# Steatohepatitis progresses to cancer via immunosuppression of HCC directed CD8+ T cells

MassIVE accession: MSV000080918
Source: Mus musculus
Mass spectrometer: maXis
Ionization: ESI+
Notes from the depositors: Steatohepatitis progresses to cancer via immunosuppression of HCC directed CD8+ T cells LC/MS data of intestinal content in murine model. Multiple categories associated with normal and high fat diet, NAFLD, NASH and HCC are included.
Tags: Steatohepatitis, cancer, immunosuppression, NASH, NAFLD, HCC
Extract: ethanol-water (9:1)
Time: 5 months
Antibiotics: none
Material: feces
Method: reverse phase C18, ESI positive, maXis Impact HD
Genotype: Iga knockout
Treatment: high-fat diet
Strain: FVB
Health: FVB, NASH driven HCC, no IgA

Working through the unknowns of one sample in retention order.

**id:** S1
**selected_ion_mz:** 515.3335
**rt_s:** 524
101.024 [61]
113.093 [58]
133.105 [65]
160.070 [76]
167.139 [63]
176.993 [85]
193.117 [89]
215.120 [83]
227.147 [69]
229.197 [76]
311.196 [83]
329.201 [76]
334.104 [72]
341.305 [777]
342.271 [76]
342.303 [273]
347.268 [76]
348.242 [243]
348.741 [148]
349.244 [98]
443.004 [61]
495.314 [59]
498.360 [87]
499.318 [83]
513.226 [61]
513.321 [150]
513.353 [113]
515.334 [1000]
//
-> No confident formula. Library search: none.

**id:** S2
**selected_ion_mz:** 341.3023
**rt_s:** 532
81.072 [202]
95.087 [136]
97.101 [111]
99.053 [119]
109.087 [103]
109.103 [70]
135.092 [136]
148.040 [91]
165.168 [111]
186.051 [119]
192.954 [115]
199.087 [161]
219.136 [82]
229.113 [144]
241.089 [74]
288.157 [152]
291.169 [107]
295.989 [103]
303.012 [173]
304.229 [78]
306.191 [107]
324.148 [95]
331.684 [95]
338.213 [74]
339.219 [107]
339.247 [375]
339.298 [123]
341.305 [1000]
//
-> Tentative composition C21H41O3+. A better scan would help confirm this. Much of the strong signal is not assigned to this ion.

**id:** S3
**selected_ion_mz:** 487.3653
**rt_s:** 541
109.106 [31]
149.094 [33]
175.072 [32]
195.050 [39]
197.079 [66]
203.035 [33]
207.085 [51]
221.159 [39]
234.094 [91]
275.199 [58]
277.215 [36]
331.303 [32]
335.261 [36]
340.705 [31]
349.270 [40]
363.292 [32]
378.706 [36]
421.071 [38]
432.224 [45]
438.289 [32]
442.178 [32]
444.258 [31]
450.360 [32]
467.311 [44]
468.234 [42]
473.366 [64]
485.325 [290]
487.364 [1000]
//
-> No confident formula. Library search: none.

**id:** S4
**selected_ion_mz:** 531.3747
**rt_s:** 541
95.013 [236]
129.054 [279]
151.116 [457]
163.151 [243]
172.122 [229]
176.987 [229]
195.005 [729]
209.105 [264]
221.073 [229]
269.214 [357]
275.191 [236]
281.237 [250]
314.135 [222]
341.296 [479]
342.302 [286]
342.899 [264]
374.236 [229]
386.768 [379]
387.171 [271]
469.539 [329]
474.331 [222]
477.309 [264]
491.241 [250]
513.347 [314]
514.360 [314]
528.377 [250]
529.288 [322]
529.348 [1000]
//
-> By mass alone: 95.013 C5H3O2+. No confident formula. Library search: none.

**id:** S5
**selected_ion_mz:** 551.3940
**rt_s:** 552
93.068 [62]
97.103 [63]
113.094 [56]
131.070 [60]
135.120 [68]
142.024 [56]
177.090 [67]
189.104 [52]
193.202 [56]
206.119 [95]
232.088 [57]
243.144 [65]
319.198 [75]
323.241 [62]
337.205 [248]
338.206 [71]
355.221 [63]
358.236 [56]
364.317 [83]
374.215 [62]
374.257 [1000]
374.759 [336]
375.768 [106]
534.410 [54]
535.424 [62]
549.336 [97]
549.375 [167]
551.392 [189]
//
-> Tentative composition C31H56N2O4P+. This ion alone may not settle the call.
Peak formulas, by exact mass: m/z 551.392 C31H56N2O4P+ (precursor) | m/z 323.241 C15H36N2O3P+ | m/z 243.144 C8H24N2O4P+ | m/z 113.094 C7H13O+ | m/z 93.068 C7H9+

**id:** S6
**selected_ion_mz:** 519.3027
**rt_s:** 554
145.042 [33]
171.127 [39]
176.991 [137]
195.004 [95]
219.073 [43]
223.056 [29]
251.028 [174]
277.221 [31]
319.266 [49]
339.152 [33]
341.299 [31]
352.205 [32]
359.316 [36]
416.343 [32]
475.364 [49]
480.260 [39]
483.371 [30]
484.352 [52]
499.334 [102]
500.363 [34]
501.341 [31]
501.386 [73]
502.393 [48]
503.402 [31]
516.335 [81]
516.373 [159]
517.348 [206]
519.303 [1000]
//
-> Tentative composition C24H49NaO8P+. This ion alone may not settle the call.

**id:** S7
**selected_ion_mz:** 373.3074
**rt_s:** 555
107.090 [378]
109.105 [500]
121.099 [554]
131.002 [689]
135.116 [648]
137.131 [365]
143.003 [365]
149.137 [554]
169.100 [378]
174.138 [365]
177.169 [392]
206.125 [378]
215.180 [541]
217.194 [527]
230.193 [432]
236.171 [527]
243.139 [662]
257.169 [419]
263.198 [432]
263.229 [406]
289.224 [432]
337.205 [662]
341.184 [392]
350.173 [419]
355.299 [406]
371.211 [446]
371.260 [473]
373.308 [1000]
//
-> Tentative composition C25H41O2+. A better scan would help confirm this. Much of the strong signal is not assigned to this ion.

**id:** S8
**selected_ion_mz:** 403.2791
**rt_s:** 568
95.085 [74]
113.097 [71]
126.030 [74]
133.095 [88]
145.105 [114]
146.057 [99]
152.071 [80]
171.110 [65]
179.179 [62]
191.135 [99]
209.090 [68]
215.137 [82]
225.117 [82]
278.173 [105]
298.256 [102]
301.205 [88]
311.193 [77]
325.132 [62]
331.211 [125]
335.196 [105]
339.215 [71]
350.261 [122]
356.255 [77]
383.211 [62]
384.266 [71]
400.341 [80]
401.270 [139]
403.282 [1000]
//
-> Tentative composition C23H40NaO4+. This ion alone may not settle the call.
